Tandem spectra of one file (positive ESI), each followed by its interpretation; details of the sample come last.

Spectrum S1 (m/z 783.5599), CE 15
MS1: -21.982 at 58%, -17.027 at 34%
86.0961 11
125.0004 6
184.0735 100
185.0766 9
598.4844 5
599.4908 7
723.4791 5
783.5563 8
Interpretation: Tentatively the lipid PE 38:5 (C43H76NO8P, [M+NH4]+). Another ion of the same compound would help confirm this. (p = 0.52). It comes off at 10.4 min.

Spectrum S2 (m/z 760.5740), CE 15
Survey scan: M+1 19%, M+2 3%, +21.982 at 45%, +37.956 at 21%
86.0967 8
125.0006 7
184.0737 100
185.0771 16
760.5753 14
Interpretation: Tentatively the lipid PC 34:2 (C42H80NO8P, [M+H]+). What was isolated is the M+2 isotope of that ion. (p = 0.50). It comes off at 10.4 min.

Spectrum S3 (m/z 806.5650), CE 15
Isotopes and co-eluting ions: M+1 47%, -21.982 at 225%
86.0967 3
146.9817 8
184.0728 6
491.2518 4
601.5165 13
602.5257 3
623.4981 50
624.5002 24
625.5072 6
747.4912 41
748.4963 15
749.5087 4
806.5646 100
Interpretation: Ion formula probably C44H82NNaO8P+. Class: Glycerophospholipids. (p = 0.74). It comes off at 10.9 min.

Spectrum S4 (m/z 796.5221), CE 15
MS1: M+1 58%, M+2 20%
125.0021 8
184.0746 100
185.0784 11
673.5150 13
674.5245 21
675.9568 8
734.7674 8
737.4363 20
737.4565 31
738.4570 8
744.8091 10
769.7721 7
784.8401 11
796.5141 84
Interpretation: Neutral losses: C3H9N to 737.4565. It comes off at 11.0 min.

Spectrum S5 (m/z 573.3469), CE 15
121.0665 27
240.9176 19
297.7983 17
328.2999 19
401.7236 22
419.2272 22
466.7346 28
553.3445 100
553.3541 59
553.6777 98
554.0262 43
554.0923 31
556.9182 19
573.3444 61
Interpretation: Neutral losses: HF to 553.3445. The spectrum may be mixed. It comes off at 11.2 min.

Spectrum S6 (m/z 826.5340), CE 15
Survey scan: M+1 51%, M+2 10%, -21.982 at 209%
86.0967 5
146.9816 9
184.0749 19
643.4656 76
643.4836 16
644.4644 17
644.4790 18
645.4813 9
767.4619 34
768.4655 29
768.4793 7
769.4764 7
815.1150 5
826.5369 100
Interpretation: Neutral losses: C3H9N to 767.4619. Main product ions: 769.4764 C43H71NaO8P+, 767.4619 C43H69NaO8P+, 146.9816 C2H5NaO4P+, 86.0967 C5H12N+. Likely the lipid PC 38:7 (C46H78NO8P, [M+Na]+). (p = 0.76). It comes off at 11.6 min.

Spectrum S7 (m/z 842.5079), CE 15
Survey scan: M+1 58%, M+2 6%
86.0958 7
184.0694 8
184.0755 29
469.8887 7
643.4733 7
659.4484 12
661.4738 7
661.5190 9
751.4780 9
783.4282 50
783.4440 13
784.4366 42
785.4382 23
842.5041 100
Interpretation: Not annotated. It comes off at 11.6 min.

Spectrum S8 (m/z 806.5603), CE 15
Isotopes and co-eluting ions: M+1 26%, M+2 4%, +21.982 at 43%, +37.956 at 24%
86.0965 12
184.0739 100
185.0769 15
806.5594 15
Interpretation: Likely the lipid PC 38:7 (C46H78NO8P, [M+H]+). What was isolated is the M+2 isotope of that ion. (p = 0.83). It comes off at 11.8 min.

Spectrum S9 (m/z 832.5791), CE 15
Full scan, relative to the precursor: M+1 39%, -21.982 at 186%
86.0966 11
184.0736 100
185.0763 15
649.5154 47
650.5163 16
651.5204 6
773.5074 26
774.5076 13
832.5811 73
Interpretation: Neutral losses: C3H9N to 773.5074. Ion formula probably C46H84NNaO8P+. Class: Glycerophospholipids. (p = 0.61). It comes off at 11.9 min.

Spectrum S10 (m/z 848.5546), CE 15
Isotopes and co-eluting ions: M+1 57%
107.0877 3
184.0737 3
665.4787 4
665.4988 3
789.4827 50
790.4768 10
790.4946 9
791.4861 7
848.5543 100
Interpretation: Neutral losses: C3H9N to 789.4827. Likely the lipid PC 38:4 (C46H84NO8P, [M+K]+). Another ion of the same compound would help confirm this. (p = 0.88). It comes off at 12.1 min.

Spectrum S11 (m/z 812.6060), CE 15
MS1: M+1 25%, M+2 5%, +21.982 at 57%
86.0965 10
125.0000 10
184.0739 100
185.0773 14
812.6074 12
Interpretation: Likely the lipid PC 38:4 (C46H84NO8P, [M+H]+). What was isolated is the M+2 isotope of that ion. (p = 0.81). It comes off at 12.1 min.

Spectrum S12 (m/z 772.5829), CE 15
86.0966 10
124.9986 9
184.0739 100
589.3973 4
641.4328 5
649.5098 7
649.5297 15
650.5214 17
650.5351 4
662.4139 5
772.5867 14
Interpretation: Likely formula C43H82NO8P ([M+H]+, ion C43H83NO8P+). Class: Glycerophospholipids. (p = 0.97) The spectrum may be mixed. It comes off at 12.1 min.

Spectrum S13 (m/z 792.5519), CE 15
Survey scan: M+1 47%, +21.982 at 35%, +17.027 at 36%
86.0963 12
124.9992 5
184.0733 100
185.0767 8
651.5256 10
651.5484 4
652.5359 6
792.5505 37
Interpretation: Composition C45H79NO8P+; not identified further. Class: Glycerophospholipids. This scan alone may not settle the call. (p = 0.93). It comes off at 12.3 min.

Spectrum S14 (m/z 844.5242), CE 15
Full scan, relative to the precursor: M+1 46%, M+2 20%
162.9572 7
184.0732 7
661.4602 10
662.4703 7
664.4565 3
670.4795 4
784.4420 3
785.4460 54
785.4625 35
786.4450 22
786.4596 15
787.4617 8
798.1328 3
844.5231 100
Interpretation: Ion formula probably C46H80KNO8P+. Another ion of the same compound would help confirm this. It comes off at 12.3 min.

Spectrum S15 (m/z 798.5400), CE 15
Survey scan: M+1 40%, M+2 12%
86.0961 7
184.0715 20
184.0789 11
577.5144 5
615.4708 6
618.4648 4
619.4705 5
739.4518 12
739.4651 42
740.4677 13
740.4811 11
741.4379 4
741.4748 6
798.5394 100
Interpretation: Likely the lipid PC 34:1 (C42H82NO8P, [M+K]+). Another ion of the same compound would help confirm this. (p = 0.85). It comes off at 12.4 min.

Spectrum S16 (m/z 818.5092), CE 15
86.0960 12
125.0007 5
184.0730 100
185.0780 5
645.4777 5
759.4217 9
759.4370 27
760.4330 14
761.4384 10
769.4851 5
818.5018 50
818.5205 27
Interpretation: Unknown. The spectrum may be mixed. It comes off at 12.4 min.

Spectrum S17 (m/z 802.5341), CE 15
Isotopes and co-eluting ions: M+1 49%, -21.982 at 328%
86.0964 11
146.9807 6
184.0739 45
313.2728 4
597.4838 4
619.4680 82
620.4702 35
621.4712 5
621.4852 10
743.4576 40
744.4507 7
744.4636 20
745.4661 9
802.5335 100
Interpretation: Composition C44H78NNaO8P+; not identified further. (p = 0.94). It comes off at 12.5 min.

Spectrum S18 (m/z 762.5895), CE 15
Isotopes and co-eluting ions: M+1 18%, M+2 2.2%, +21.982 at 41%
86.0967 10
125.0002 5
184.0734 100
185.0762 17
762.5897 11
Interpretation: Likely the lipid PC 34:1 (C42H82NO8P, [M+H]+). What was isolated is the M+2 isotope of that ion. (p = 0.87). It comes off at 12.5 min.

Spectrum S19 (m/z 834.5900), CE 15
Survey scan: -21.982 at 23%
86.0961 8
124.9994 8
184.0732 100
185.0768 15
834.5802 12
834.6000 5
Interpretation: [M+H]+ of PC 40:7, C48H82NO8P. What was isolated is the M+2 isotope of that ion. (p = 0.92). It comes off at 12.8 min.

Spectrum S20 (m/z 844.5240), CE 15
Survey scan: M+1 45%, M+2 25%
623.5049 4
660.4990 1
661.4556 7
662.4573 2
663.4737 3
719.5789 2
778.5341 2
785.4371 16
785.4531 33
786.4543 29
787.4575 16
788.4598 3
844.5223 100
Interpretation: Neutral losses: C3H9N to 785.4531. Likely the lipid PC 38:6 (C46H80NO8P, [M+K]+). Another ion of the same compound would help confirm this. (p = 0.79). It comes off at 13.1 min.

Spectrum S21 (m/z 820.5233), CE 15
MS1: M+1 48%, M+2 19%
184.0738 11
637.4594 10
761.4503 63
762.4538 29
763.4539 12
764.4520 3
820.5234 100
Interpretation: Neutral losses: C3H9N to 761.4503. Ion formula probably C42H81KNNaO8P+. Another ion of the same compound would help confirm this. (p = 0.75). It comes off at 13.3 min.

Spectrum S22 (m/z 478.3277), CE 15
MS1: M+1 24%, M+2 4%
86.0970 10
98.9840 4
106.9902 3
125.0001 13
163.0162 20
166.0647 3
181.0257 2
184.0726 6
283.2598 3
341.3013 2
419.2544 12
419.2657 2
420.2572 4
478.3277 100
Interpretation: Neutral losses: C3H9N to 419.2544. Main product ions: 163.0162 C5H8O4P+, 125.0001 C2H6O4P+. Likely the lipid LPC 16:0 (C24H50NO7P, [M+H-H2O]+). (p = 0.89). It comes off at 13.5 min.

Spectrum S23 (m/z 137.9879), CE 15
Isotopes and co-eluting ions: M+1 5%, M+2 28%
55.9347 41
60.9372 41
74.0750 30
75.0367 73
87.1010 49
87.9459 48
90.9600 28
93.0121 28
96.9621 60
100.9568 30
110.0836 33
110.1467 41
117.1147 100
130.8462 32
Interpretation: Reads as inorganic or metal-containing ion. This scan alone may not settle the call. (p = 0.78). It comes off at 13.8 min.

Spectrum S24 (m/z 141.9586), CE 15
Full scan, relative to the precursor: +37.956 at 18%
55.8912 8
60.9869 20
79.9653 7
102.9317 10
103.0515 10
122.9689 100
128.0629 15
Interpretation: Reads as inorganic or metal-containing ion. This scan alone may not settle the call. (p = 0.72). It comes off at 13.9 min.

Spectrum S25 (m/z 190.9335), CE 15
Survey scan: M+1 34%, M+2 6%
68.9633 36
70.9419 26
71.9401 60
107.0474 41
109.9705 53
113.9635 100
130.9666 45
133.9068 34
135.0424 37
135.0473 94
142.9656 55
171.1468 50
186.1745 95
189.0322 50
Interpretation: Reads as inorganic or metal-containing ion. This scan alone may not settle the call. (p = 0.78). It comes off at 13.9 min.

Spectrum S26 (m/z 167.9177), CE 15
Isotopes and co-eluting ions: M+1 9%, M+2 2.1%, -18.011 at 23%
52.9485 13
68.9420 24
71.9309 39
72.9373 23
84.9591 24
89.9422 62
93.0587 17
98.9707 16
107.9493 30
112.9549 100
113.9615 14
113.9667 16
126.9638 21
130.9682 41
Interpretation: Reads as inorganic or metal-containing ion. (p = 0.80). It comes off at 14.0 min.

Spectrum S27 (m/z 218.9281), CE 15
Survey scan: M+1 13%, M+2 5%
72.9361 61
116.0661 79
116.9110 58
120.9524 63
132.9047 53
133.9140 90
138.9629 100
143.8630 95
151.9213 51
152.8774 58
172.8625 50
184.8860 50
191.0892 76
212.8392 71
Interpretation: Neutral losses: HPO3 to 138.9629, H3PO4 to 120.9524. It comes off at 14.0 min.

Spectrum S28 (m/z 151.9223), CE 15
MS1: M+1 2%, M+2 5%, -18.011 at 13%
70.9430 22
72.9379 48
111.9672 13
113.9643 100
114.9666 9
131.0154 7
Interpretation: Reads as inorganic or metal-containing ion. (p = 0.80). It comes off at 14.0 min.

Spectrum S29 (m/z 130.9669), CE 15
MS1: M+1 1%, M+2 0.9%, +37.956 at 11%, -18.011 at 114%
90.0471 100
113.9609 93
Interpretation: Reads as inorganic or metal-containing ion. This scan alone may not settle the call. (p = 0.76). It comes off at 14.1 min.

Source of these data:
Instrument: Waters SYNAPT G2-S
